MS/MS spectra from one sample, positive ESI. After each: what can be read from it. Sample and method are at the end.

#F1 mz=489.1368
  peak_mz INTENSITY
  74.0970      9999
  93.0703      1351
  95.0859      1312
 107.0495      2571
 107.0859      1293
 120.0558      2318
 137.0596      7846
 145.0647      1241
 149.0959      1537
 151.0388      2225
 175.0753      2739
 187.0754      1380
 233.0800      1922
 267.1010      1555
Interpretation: Tentative composition C22H26NaO11+. Estimated probability 0.56. It comes off at 5.9 min.
Peak formulas, by exact mass: 187.0754 C12H11O2+ | 175.0753 C11H11O2+ | 151.0388 C8H7O3+ | 145.0647 C10H9O+ | 137.0596 C8H9O2+ | 107.0859 C8H11+ | 107.0495 C7H7O+ | 95.0859 C7H11+ | 93.0703 C7H9+

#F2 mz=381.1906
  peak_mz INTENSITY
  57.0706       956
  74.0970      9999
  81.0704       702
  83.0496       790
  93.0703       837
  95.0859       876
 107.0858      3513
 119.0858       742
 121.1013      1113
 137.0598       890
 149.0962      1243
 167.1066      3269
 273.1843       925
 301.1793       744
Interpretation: Ion C20H29O7+, likely [M+H]+ of C20H28O7; structure open. Some main peaks are unassigned, so the spectrum may be mixed. It comes off at 5.9 min.

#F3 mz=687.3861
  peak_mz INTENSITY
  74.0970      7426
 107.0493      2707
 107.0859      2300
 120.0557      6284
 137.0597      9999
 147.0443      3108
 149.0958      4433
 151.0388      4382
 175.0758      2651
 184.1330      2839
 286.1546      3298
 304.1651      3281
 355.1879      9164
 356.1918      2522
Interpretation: Tentative composition C40H56NaO8+. This scan alone may not settle the call. Estimated probability 0.87. It comes off at 6.0 min.
Peak formulas, by exact mass: 355.1879 C20H28NaO4+ | 304.1651 C16H25NaO4+• | 286.1546 C16H23NaO3+• | 175.0758 C11H11O2+ | 151.0388 C8H7O3+ | 147.0443 C9H7O2+ | 137.0597 C8H9O2+ | 107.0859 C8H11+ | 107.0493 C7H7O+

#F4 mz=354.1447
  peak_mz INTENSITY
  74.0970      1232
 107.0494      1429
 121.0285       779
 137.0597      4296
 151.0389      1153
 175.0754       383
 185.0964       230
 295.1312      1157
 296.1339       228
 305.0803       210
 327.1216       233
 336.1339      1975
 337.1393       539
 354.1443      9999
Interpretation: Ion C19H20N3O4+, likely [M+H]+ of C19H19N3O4; structure open. Estimated probability 0.83. It comes off at 5.9 min.
Peak formulas, by exact mass: 354.1443 precursor | 185.0964 C13H13O+ (C6H7N3O3 lost) | 175.0754 C11H11O2+ (C8H9N3O2 lost) | 151.0389 C8H7O3+ | 137.0597 C8H9O2+ | 121.0285 C7H5O2+ | 107.0494 C7H7O+ | 74.0970 C4H12N+

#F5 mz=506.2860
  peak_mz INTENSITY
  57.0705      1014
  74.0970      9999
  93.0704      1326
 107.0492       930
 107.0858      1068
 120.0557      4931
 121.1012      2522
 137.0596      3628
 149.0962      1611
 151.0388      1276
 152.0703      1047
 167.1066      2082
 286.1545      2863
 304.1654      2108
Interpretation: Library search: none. No confident formula. Fragments with one fitting formula: 120.0557 C6H6N3+, 107.0858 C8H11+, 107.0492 C7H7O+, 93.0704 C7H9+, 74.0970 C4H12N+, 57.0705 C4H9+. It comes off at 6.1 min.

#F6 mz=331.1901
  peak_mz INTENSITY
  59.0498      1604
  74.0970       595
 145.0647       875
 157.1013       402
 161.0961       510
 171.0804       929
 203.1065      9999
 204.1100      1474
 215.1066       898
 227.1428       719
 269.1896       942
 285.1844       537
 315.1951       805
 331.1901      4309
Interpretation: Tentatively 15-Hydroxy-7-oxodehydroabietic acid, CC(C)(O)c1ccc2c(c1)C(=O)CC1C(C)(C(=O)O)CCCC21C or a related isomer (C20H26O4, [M+H]+). Likely class: Prenol lipids. Estimated probability 0.59. It comes off at 6.0 min.
Ranked candidates for C20H26O4 [M+H]+: 15-Hydroxy-7-oxodehydroabietic acid, CC(C)(O)c1ccc2c(c1)C(=O)CC1C(C)(C(=O)O)CCCC21C (14%) | CC(C(=O)O)c1ccc2c(c1)CCC1C(C)(C(=O)O)CCCC21C (6%) | something else (80%)
Peak formulas, by exact mass: 331.1901 precursor | 227.1428 C16H19O+ (C4H8O3 lost) | 215.1066 C14H15O2+ (C6H12O2 lost) | 203.1065 C13H15O2+ (C7H12O2 lost) | 171.0804 C12H11O+ (C8H16O3 lost) | 161.0961 C11H13O+ (C9H14O3 lost) | 157.1013 C12H13+ (C8H14O4 lost) | 145.0647 C10H9O+ (C10H18O3 lost) | 59.0498 C3H7O+

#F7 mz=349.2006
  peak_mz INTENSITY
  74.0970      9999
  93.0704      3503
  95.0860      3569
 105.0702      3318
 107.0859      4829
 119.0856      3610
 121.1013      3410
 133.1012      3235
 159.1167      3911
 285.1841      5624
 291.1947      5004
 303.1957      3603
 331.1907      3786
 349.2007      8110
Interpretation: Ion C20H29O5+, likely [M+H]+ of C20H28O5; structure open. Estimated probability 0.75. It comes off at 6.0 min.
Peak formulas, by exact mass: 349.2007 precursor | 331.1907 C20H27O4+ (H2O lost) | 303.1957 C19H27O3+ (CH2O2 lost) | 119.0856 C9H11+ | 107.0859 C8H11+ | 105.0702 C8H9+ | 95.0860 C7H11+ | 93.0704 C7H9+

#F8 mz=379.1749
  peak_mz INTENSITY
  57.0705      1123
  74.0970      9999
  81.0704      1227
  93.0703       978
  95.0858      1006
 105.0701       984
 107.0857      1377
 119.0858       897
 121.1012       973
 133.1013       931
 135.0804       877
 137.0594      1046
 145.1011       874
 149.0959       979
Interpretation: Ion C20H27O7+, likely [M+H]+ of C20H26O7; structure open. Some main peaks are unassigned, so the spectrum may be mixed. It comes off at 6.1 min.

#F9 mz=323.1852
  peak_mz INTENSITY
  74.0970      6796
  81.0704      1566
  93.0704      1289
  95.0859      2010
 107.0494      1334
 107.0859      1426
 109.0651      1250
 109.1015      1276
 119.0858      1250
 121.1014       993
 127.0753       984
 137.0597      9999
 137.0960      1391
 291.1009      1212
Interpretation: Ion C18H27O5+, likely [M+H]+ of C18H26O5; structure open. Estimated probability 0.84. It comes off at 6.1 min.
Peak formulas, by exact mass: 137.0960 C9H13O+ (C9H14O4 lost) | 137.0597 C8H9O2+ (C10H18O3 lost) | 127.0753 C7H11O2+ (C11H16O3 lost) | 119.0858 C9H11+ | 109.1015 C8H13+ | 109.0651 C7H9O+ | 107.0859 C8H11+ | 107.0494 C7H7O+ | 95.0859 C7H11+ | 93.0704 C7H9+ | 81.0704 C6H9+

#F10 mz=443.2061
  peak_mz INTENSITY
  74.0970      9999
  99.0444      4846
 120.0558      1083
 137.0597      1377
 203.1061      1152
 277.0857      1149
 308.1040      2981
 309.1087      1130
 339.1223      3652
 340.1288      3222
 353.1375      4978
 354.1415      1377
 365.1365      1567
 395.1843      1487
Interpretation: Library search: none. No confident formula. Fragments with one fitting formula: 120.0558 C6H6N3+, 99.0444 C5H7O2+, 74.0970 C4H12N+. It comes off at 6.0 min.

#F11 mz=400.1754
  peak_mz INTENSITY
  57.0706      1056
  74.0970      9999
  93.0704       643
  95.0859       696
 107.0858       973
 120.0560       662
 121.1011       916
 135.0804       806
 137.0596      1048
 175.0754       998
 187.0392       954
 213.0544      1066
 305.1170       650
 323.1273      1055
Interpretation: Tentative composition C22H26NO6+. Estimated probability 0.59. It comes off at 6.1 min.
Peak formulas, by exact mass: 305.1170 C20H17O3+ (C2H9NO3 lost) | 213.0544 C13H9O3+ (C9H17NO3 lost) | 187.0392 C11H7O3+ | 175.0754 C11H11O2+ | 137.0596 C8H9O2+ | 107.0858 C8H11+ | 95.0859 C7H11+ | 93.0704 C7H9+ | 74.0970 C4H12N+ | 57.0706 C4H9+

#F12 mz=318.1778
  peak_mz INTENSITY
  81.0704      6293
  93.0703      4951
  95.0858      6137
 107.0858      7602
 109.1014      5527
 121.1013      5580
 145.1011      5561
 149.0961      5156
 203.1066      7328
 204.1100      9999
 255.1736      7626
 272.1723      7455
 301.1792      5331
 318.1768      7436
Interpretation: Ion C19H25O4+, likely [M+H]+ of C19H24O4; structure open. What was isolated is the M+1 isotope of that ion. Estimated probability 0.88. It comes off at 6.0 min.

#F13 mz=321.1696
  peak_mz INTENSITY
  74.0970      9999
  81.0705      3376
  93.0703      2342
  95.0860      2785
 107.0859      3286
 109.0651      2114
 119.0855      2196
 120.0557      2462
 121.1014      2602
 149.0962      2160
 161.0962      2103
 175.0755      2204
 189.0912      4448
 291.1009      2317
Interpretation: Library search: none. No confident formula. Fragments with one fitting formula: 120.0557 C6H6N3+, 119.0855 C9H11+, 109.0651 C7H9O+, 107.0859 C8H11+, 95.0860 C7H11+, 93.0703 C7H9+, 81.0705 C6H9+, 74.0970 C4H12N+. It comes off at 6.0 min.

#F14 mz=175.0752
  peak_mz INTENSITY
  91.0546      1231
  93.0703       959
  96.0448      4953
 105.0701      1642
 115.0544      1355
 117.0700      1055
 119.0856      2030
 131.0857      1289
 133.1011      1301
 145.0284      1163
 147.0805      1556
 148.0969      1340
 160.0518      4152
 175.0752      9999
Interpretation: Ion formula C11H11O2+; adduct and structure open. Estimated probability 1.00. It comes off at 6.0 min.
Peak formulas, by exact mass: 175.0752 precursor | 160.0518 C10H8O2+• | 145.0284 C9H5O2+ (C2H6 lost) | 119.0856 C9H11+ (C2O2 lost) | 117.0700 C9H9+ (C2H2O2 lost) | 115.0544 C9H7+ (C2H4O2 lost) | 105.0701 C8H9+ (C3H2O2 lost) | 93.0703 C7H9+ (C4H2O2 lost) | 91.0546 C7H7+ (C4H4O2 lost)

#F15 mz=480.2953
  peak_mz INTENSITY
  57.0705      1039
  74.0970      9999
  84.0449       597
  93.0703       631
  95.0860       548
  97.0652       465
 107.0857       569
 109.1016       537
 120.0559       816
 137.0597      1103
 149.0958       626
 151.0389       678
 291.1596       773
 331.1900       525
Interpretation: Tentative composition C26H42NO7+. Estimated probability 0.84. It comes off at 6.1 min.
Peak formulas, by exact mass: 291.1596 C17H23O4+ (C9H19NO3 lost) | 151.0389 C8H7O3+ | 137.0597 C8H9O2+ | 109.1016 C8H13+ | 107.0857 C8H11+ | 97.0652 C6H9O+ | 95.0860 C7H11+ | 93.0703 C7H9+ | 57.0705 C4H9+

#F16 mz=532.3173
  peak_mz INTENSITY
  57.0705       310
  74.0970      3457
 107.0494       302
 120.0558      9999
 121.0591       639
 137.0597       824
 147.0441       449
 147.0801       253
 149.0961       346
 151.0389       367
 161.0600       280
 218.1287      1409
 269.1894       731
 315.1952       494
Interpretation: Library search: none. Tentative formulas, best first: C32H42N3O4+ 0.11. Fragments with one fitting formula: 120.0558 C6H6N3+, 74.0970 C4H12N+. It comes off at 5.9 min.

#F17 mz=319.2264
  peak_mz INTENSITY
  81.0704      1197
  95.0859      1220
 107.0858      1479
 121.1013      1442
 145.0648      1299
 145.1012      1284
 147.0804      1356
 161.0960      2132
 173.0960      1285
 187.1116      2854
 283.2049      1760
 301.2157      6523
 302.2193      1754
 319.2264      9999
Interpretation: Ion C20H31O3+, likely [M+H]+ of C20H30O3; structure open. Estimated probability 0.83. It comes off at 6.0 min.
Peak formulas, by exact mass: 319.2264 precursor | 187.1116 C13H15O+ (C7H16O2 lost) | 173.0960 C12H13O+ (C8H18O2 lost) | 161.0960 C11H13O+ (C9H18O2 lost) | 145.0648 C10H9O+ (C10H22O2 lost) | 107.0858 C8H11+ | 95.0859 C7H11+ | 81.0704 C6H9+

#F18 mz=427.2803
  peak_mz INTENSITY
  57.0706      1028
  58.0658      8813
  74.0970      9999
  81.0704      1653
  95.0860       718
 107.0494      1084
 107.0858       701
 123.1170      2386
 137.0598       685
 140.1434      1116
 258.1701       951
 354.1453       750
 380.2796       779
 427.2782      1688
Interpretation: Ion C22H39N2O6+, likely [M+H]+ of C22H38N2O6; structure open. This scan alone may not settle the call. Estimated probability 0.71. It comes off at 5.9 min.
Peak formulas, by exact mass: 427.2782 precursor | 258.1701 C13H24NO4+ (C9H15NO2 lost) | 140.1434 C9H18N+ | 137.0598 C8H9O2+ | 123.1170 C9H15+ | 107.0858 C8H11+ | 107.0494 C7H7O+ | 95.0860 C7H11+ | 81.0704 C6H9+ | 74.0970 C4H12N+ | 58.0658 C3H8N+ | 57.0706 C4H9+

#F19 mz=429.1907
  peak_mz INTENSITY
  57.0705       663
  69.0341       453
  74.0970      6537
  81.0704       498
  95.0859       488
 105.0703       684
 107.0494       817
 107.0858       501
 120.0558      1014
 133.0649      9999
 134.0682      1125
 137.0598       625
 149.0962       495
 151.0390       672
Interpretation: Ion C24H29O7+, likely [M+H]+ of C24H28O7; structure open. Estimated probability 0.84. It comes off at 6.1 min.
Peak formulas, by exact mass: 151.0390 C8H7O3+ | 137.0598 C8H9O2+ | 133.0649 C9H9O+ | 107.0858 C8H11+ | 107.0494 C7H7O+ | 105.0703 C8H9+ | 95.0859 C7H11+ | 81.0704 C6H9+ | 69.0341 C4H5O+ | 57.0705 C4H9+

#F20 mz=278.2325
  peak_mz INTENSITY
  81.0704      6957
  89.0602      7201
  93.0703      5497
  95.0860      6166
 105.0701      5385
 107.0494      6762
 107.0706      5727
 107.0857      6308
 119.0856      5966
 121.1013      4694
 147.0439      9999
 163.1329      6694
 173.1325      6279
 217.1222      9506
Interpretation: Tentative composition C14H32NO4+. Another ion of the same compound would help confirm this. Estimated probability 0.65. It comes off at 6.0 min.
Peak formulas, by exact mass: 163.1329 C8H19O3+ (C6H13NO lost) | 119.0856 C9H11+ (C5H21NO4 lost) | 107.0857 C8H11+ (C6H21NO4 lost) | 107.0706 C4H11O3+ (C10H21NO lost) | 107.0494 C7H7O+ (C7H25NO3 lost) | 105.0701 C8H9+ (C6H23NO4 lost) | 95.0860 C7H11+ (C7H21NO4 lost) | 93.0703 C7H9+ (C7H23NO4 lost) | 81.0704 C6H9+ (C8H23NO4 lost)

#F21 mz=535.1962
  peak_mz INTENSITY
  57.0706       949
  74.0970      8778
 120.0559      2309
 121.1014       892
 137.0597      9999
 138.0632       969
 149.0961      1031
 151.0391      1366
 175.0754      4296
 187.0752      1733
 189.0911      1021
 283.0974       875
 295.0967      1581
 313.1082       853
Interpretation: Tentative composition C30H31O9+. Estimated probability 0.83. It comes off at 6.1 min.
Peak formulas, by exact mass: 313.1082 C18H17O5+ | 295.0967 C18H15O4+ | 283.0974 C17H15O4+ | 189.0911 C12H13O2+ | 187.0752 C12H11O2+ | 175.0754 C11H11O2+ | 151.0391 C8H7O3+ | 137.0597 C8H9O2+ | 57.0706 C4H9+

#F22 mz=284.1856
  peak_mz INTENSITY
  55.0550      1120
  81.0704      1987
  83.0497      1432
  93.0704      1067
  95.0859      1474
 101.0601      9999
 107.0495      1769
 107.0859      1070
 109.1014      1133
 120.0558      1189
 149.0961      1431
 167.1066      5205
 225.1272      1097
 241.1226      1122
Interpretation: Ion C15H26NO4+, likely [M+NH4]+ of C15H22O4; structure open. Estimated probability 0.87. It comes off at 5.9 min.
Peak formulas, by exact mass: 167.1066 C10H15O2+ (C5H11NO2 lost) | 109.1014 C8H13+ (C7H13NO4 lost) | 107.0859 C8H11+ (C7H15NO4 lost) | 107.0495 C7H7O+ (C8H19NO3 lost) | 101.0601 C5H9O2+ (C10H17NO2 lost) | 95.0859 C7H11+ (C8H15NO4 lost) | 93.0704 C7H9+ (C8H17NO4 lost) | 83.0497 C5H7O+ | 81.0704 C6H9+ | 55.0550 C4H7+

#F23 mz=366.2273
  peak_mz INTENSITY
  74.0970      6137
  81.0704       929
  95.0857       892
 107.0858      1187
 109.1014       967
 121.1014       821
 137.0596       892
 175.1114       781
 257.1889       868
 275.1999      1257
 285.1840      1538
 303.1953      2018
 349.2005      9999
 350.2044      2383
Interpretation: Ion formula C20H32NO5+; adduct and structure open. It comes off at 6.1 min.

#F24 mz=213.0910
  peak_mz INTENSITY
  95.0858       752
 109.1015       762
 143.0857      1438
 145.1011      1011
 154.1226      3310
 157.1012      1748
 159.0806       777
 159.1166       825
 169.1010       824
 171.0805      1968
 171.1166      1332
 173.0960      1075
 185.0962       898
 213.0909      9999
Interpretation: Ion formula C14H13O2+; adduct and structure open. Estimated probability 0.99. It comes off at 5.9 min.
Peak formulas, by exact mass: 213.0909 precursor | 185.0962 C13H13O+ (CO lost) | 171.0805 C12H11O+ (C2H2O lost) | 169.1010 C13H13+ (CO2 lost) | 159.0806 C11H11O+ (C3H2O lost) | 157.1012 C12H13+ (C2O2 lost) | 143.0857 C11H11+ (C3H2O2 lost)

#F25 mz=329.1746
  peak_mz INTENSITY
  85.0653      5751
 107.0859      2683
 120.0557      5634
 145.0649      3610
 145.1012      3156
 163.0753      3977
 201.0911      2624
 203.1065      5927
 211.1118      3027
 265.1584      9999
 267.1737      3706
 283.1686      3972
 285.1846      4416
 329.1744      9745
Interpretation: Ion C20H25O4+, likely [M+H]+ of C20H24O4; structure open. Estimated probability 0.84. It comes off at 6.1 min.
Peak formulas, by exact mass: 329.1744 precursor | 285.1846 C19H25O2+ (CO2 lost) | 265.1584 C19H21O+ (CH2O2 + H2O lost) | 211.1118 C15H15O+ (C5H10O3 lost) | 203.1065 C13H15O2+ (C7H10O2 lost) | 201.0911 C13H13O2+ (C7H12O2 lost) | 163.0753 C10H11O2+ (C10H14O2 lost) | 145.0649 C10H9O+ (C10H16O3 lost) | 107.0859 C8H11+ | 85.0653 C5H9O+

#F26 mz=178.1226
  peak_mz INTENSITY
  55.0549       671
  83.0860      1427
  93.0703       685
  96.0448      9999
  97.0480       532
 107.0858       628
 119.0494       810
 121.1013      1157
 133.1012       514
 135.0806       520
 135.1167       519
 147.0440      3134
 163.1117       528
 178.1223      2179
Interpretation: Ion C11H16NO+, likely [M+H]+ of C11H15NO; structure open. Estimated probability 0.84. It comes off at 6.0 min.
Peak formulas, by exact mass: 178.1223 precursor | 135.1167 C10H15+ (HNCO lost) | 119.0494 C8H7O+ (C3H9N lost) | 107.0858 C8H11+ (C3H5NO lost) | 96.0448 C5H6NO+ (C6H10 lost) | 93.0703 C7H9+ (C4H7NO lost) | 83.0860 C6H11+ (C5H5NO lost) | 55.0549 C4H7+ (C7H9NO lost)

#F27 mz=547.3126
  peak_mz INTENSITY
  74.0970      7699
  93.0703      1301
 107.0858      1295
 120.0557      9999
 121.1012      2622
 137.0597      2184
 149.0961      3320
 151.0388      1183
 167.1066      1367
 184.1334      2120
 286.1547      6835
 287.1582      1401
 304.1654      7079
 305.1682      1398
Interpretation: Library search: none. Tentative formulas, best first: C28H43N4O7+ 0.14. Fragments with one fitting formula: 151.0388 C8H7O3+, 120.0557 C6H6N3+, 107.0858 C8H11+, 93.0703 C7H9+, 74.0970 C4H12N+. It comes off at 5.9 min.

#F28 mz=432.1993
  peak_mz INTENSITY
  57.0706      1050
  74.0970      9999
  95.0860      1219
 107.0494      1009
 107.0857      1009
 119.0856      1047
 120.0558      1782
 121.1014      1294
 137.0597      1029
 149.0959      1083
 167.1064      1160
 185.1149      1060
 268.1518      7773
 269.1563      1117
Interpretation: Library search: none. No confident formula. Fragments with one fitting formula: 120.0558 C6H6N3+, 119.0856 C9H11+, 107.0857 C8H11+, 107.0494 C7H7O+, 95.0860 C7H11+, 74.0970 C4H12N+. It comes off at 6.1 min.

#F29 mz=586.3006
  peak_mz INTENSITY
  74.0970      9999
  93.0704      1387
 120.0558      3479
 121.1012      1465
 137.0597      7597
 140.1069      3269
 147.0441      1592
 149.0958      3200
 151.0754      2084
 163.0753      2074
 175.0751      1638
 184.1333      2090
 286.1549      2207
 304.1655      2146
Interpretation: Tentative composition C32H44NO9+. Estimated probability 0.51. It comes off at 6.0 min.
Peak formulas, by exact mass: 184.1333 C10H18NO2+ | 175.0751 C11H11O2+ | 163.0753 C10H11O2+ | 151.0754 C9H11O2+ | 147.0441 C9H7O2+ | 140.1069 C8H14NO+ | 137.0597 C8H9O2+ | 93.0704 C7H9+ | 74.0970 C4H12N+

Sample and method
Source given for the study: environmental samples
Mass spectrometer: Q Exactive HF
Preparation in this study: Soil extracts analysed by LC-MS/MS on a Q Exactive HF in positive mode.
Material: forest soil
Setting: forest
Method: positive mode LC-MS/MS, Q Exactive HF
Data set: Tuebingen Forest Soil Meta-Metabolome
Tags: Soil, Meta-Metabolome
